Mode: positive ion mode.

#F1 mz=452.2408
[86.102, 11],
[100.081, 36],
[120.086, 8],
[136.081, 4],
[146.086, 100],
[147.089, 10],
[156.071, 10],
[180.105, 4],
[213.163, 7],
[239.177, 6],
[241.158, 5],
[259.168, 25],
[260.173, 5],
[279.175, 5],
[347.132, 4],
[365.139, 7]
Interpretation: Likely formula C22H33N3O7 ([M+H]+, ion C22H34N3O7+). Likely class: Carboxylic acids and derivatives. (p = 0.84). It comes off at 216 s.
Assigned peaks: 365.139 C17H21N2O7+ (C5H13N lost); 279.175 C20H23O+; 259.168 C12H23N2O4+; 241.158 C12H21N2O3+; 239.177 C13H23N2O2+; 213.163 C16H21+

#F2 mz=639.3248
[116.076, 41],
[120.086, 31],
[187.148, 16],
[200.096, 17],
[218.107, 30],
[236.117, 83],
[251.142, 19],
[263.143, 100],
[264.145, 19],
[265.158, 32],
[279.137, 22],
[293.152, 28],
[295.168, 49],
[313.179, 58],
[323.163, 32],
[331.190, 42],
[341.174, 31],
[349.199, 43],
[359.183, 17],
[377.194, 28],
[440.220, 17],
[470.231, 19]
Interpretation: Best ion formula, uncertain: C30H47N4O11+. (p = 0.64). It comes off at 217 s.
Chance of each structure for C30H46N4O11 [M+H]+: CC(C)CC(NC(=O)C(NCC(=O)C(O)C(O)C(O)CO)C(C)O)C(=O)NC(Cc1ccccc1)C(=O)N1CCCC1C(=O)O (in silico) (14%); something else (86%)
Assigned peaks: 377.194 C16H29N2O8+; 359.183 C16H27N2O7+; 293.152 C15H21N2O4+; 265.158 C14H21N2O3+; 251.142 C13H19N2O3+; 187.148 C14H19+

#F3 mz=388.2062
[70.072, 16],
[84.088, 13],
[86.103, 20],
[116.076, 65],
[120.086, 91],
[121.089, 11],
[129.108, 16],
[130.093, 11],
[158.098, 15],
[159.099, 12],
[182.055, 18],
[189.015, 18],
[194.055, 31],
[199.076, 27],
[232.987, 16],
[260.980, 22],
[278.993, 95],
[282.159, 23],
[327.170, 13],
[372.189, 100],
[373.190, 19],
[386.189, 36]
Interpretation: Fragments with one fitting formula: 158.098 C11H12N+. No formula scored well. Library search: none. It comes off at 220 s.

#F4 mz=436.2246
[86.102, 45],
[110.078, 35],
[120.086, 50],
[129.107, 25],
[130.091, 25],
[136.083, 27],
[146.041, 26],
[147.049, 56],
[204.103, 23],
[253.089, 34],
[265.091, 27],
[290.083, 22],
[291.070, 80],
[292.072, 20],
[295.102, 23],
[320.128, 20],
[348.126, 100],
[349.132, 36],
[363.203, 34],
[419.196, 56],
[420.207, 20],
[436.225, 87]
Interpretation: Best ion formula, uncertain: C25H30N3O4+. A better scan would help confirm this. It comes off at 220 s.

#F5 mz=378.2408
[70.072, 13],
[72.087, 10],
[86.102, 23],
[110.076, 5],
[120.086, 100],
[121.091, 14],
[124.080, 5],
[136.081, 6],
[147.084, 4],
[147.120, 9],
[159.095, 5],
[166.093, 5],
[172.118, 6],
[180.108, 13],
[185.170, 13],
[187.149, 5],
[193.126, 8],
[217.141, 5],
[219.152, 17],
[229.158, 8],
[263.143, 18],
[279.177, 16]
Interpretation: Likely formula C20H31N3O4 ([M+H]+, ion C20H32N3O4+). Much of the strong signal is not assigned to this ion. It comes off at 224 s.

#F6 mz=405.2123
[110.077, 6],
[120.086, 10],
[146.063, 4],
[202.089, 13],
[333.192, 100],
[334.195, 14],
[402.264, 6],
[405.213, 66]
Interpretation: Likely formula C17H34O9 ([M+Na]+, ion C17H34NaO9+). (p = 0.82). It comes off at 224 s.
Chance of each structure for C17H34O9 [M+Na]+: CCOCCOCCOCCOCCOCCOCCOCCC(=O)O (24%); something else (76%)

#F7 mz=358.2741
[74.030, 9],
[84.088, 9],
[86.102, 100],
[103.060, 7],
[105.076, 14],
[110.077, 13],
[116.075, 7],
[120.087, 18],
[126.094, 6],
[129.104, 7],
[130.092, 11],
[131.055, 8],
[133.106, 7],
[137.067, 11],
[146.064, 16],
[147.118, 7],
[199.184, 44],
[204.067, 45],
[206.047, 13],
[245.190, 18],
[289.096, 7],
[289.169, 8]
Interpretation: Best ion formula, uncertain: C18H36N3O4+. A better scan would help confirm this. Much of the strong signal is not assigned to this ion. It comes off at 226 s.

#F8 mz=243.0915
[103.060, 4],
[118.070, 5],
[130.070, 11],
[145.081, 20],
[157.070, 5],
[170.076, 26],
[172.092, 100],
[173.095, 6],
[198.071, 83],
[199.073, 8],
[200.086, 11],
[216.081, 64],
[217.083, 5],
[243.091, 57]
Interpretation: Ion formula C12H11N4O2+; adduct and structure open. May be an in-source fragment. Much of the strong signal is not assigned to this ion. It comes off at 227 s.

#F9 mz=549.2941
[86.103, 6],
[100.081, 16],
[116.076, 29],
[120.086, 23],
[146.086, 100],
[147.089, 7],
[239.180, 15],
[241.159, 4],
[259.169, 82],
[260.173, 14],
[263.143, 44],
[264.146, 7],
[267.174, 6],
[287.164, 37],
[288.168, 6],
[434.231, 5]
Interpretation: Best ion formula, uncertain: C27H41N4O8+. (p = 0.63). It comes off at 227 s.
Assigned peaks: 434.231 C22H32N3O6+; 239.180 C18H23+

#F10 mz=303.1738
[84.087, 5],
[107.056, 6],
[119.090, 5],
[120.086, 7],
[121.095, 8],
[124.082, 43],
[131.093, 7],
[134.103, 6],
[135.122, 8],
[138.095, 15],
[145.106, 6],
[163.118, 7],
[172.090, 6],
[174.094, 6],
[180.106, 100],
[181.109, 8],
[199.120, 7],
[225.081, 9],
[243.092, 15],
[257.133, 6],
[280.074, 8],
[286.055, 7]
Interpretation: Best ion formula, uncertain: C17H23N2O3+. A better scan would help confirm this. Much of the strong signal is not assigned to this ion. It comes off at 228 s.

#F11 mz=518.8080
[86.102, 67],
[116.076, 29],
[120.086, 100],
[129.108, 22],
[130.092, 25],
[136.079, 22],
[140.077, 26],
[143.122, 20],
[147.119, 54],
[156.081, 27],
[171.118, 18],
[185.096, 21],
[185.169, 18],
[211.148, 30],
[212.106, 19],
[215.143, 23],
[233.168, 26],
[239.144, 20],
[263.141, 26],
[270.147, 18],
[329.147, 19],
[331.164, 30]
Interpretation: Fragments with one fitting formula: 171.118 C13H15+, 147.119 C11H15+. No formula scored well. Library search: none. It comes off at 229 s.

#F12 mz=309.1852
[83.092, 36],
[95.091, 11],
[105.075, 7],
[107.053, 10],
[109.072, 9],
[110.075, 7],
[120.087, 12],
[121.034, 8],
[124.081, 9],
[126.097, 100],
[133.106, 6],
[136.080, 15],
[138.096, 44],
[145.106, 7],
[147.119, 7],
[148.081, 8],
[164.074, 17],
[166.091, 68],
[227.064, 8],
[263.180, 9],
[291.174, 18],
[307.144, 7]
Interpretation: Neutral losses: H2O to 291.174. No formula scored well. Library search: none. It comes off at 230 s.

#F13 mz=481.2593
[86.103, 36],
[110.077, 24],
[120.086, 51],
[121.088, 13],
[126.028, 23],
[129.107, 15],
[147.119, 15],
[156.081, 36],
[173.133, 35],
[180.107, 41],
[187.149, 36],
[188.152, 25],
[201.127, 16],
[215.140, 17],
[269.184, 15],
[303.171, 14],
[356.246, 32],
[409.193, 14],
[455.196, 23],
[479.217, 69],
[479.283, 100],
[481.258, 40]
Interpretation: Likely formula C21H40N2O8S ([M+H]+, ion C21H41N2O8S+). A better scan would help confirm this. (p = 0.85). It comes off at 233 s.
Chance of each structure for C21H40N2O8S [M+H]+: C[N+](C)(C)CC(CC(=O)[O-])OC(=O)CCCCCCCCCCC(=O)NCCS(=O)(=O)O (in silico) (18%); something else (82%)
Assigned peaks: 481.258 C21H41N2O8S+ (precursor); 409.193 C18H33O8S+ (C3H8N2 lost); 356.246 C19H34NO5+; 215.140 C10H19N2O3+; 187.149 C14H19+; 180.107 C7H18NO2S+; 173.133 C13H17+; 156.081 C11H10N+; 147.119 C11H15+; 120.086 C5H14NS+

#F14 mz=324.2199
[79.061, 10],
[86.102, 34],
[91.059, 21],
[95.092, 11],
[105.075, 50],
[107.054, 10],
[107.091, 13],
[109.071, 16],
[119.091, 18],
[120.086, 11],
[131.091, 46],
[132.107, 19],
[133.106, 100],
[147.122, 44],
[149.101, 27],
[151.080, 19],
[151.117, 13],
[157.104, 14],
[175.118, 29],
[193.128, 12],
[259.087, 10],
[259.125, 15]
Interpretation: Best ion formula, uncertain: C18H30NO4+. Much of the strong signal is not assigned to this ion. It comes off at 234 s.

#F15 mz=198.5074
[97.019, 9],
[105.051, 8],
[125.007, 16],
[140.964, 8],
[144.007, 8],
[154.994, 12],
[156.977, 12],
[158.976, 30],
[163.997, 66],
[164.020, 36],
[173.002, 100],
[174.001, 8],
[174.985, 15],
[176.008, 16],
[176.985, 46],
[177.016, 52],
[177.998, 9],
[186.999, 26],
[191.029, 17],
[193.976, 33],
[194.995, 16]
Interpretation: Reads as inorganic or metal-containing ion. A better scan would help confirm this. (p = 0.77). It comes off at 239 s.

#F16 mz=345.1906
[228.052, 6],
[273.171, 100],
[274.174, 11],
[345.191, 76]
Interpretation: Likely formula C15H30O7 ([M+Na]+, ion C15H30NaO7+). A better scan would help confirm this. (p = 0.77). It comes off at 240 s.
Chance of each structure for C15H30O7 [M+Na]+: CCCCOCCOCCOCCOCCOCCC(=O)O (35%); something else (65%)

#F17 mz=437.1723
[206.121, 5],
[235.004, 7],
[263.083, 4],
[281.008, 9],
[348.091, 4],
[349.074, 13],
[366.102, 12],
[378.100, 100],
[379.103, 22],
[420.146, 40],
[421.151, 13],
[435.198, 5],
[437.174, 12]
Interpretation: Neutral losses: NH3 to 420.146, C3H9N to 378.100. No formula scored well. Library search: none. It comes off at 240 s.

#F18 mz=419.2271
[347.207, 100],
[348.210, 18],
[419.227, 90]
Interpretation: Likely formula C18H36O9 ([M+Na]+, ion C18H36NaO9+). Likely class: Carboxylic acids and derivatives. (p = 0.90). It comes off at 241 s.
Chance of each structure for C18H36O9 [M+Na]+: CCCOCCOCCOCCOCCOCCOCCOCCC(=O)O (6%); O=C(O)CCOCCCOCCCOCCCOCCCOCC(O)CO (in silico) (4%); CC(C)OCCOCCOCCOCCOCCOCCOCCC(=O)O (4%); COCCOCCOCCOCCOCCCOCCCOCCC(=O)O (in silico) (3%); something else (83%)

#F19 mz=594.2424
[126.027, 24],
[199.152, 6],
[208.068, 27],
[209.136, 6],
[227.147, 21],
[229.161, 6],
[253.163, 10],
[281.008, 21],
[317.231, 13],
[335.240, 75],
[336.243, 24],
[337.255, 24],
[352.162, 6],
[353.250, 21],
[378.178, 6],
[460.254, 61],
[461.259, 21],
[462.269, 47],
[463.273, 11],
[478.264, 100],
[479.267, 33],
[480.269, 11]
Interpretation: Best ion formula, uncertain: C26H44NO10S2+. Likely class: Steroids and steroid derivatives. (p = 0.64). It comes off at 244 s.
Chance of each structure for C26H43NO10S2 [M+H]+: CC(CCC(=O)NCCS(=O)(=O)O)C1CCC2C3C(O)C=C4CC(OS(=O)(=O)O)CCC4(C)C3CC(O)C12C (30%); something else (70%)
Assigned peaks: 253.163 C15H25OS+; 227.147 C13H23OS+; 209.136 C13H21S+; 199.152 C12H23S+

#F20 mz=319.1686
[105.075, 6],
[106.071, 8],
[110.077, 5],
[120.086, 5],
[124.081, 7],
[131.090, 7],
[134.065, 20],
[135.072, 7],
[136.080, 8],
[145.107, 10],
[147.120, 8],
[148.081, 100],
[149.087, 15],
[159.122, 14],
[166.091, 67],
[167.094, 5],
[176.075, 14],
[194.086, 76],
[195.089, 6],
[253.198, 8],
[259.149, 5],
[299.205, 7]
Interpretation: Ion formula C17H23N2O4+; adduct and structure open. A better scan would help confirm this. Much of the strong signal is not assigned to this ion. It comes off at 245 s.

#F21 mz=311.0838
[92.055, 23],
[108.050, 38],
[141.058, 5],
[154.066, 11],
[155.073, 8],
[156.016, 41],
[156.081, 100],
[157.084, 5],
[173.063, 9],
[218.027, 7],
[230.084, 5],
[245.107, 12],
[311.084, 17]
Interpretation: Likely Sulfadimethoxine, COc1cc(NS(=O)(=O)c2ccc(N)cc2)nc(OC)n1 (C12H14N4O4S, [M+H]+). Likely class: Benzene and substituted derivatives. (p = 0.77). It comes off at 248 s.
Chance of each structure for C12H14N4O4S [M+H]+: Sulfadimethoxine, COc1cc(NS(=O)(=O)c2ccc(N)cc2)nc(OC)n1 (77%); sulphamoprine, COc1cc(OC)nc(NS(=O)(=O)c2ccc(N)cc2)n1 (9%); Sulfadoxine, COc1ncnc(NS(=O)(=O)c2ccc(N)cc2)c1OC (5%); something else (9%)
Assigned peaks: 311.084 C12H15N4O4S+ (precursor); 245.107 C12H13N4O2+ (H2O2S lost); 156.081 C11H10N+; 108.050 C3H10NOS+

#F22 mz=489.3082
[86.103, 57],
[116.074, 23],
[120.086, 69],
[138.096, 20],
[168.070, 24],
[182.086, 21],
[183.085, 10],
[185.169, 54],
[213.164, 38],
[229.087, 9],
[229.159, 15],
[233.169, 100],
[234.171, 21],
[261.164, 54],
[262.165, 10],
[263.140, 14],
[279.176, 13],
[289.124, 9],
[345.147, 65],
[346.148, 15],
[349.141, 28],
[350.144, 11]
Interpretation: Likely formula C26H40N4O5 ([M+H]+, ion C26H41N4O5+). It comes off at 251 s.

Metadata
Organism: Mus musculus
MS platform: impact
Sample metadata: time: day 90 post-infection; infection phase: post; extract: 50% methanol; material: feces; latitude and longitude as deposited: 32.84 N, 117.26 W; treatment: Trypanosoma cruzi infection (CL+Luc); health: Chagas disease (infected); method: LC-MS C18 positive ESI, maXis Impact
MassIVE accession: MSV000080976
